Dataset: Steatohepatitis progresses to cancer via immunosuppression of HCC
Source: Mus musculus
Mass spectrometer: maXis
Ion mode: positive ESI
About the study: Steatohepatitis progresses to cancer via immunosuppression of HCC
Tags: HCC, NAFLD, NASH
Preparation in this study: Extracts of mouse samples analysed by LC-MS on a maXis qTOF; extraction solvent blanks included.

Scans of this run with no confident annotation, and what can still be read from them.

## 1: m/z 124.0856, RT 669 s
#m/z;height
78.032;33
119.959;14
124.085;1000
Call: The ion is C6H10N3+. A better scan would help confirm this.

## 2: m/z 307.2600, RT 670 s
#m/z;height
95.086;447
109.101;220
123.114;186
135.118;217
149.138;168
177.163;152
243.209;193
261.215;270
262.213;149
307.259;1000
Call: Neutral losses: C2H6O to 261.215. Fragment formulas: 243.209 C18H27+, 177.163 C13H21+, 123.114 C9H15+, 109.101 C8H13+. Tentative composition C20H35O2+.

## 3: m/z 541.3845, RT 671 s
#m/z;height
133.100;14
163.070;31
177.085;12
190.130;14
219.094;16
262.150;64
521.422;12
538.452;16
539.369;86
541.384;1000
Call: By mass alone: 133.100 C10H13+. No confident formula. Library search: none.

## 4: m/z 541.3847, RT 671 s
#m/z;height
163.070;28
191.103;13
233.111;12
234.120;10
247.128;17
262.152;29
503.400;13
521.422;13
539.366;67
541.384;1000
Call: Ranked ion formulas (unconfirmed): C32H54NaO5+ (70% of fragment height). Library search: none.

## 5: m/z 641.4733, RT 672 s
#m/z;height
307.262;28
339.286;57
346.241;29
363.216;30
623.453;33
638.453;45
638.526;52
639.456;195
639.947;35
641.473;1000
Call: Tentative composition C40H65O6+. A better scan would help confirm this.

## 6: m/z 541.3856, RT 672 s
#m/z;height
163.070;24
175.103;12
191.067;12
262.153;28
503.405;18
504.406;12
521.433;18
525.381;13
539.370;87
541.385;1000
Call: Tentative composition C32H54NaO5+. This ion alone may not settle the call.

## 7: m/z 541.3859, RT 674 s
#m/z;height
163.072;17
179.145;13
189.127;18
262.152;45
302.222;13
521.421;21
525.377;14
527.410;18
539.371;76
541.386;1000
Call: Tentative composition C32H54NaO5+. This ion alone may not settle the call.

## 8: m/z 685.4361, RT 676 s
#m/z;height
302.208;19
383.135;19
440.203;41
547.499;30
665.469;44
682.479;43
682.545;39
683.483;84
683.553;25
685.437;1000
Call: No confident formula. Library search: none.
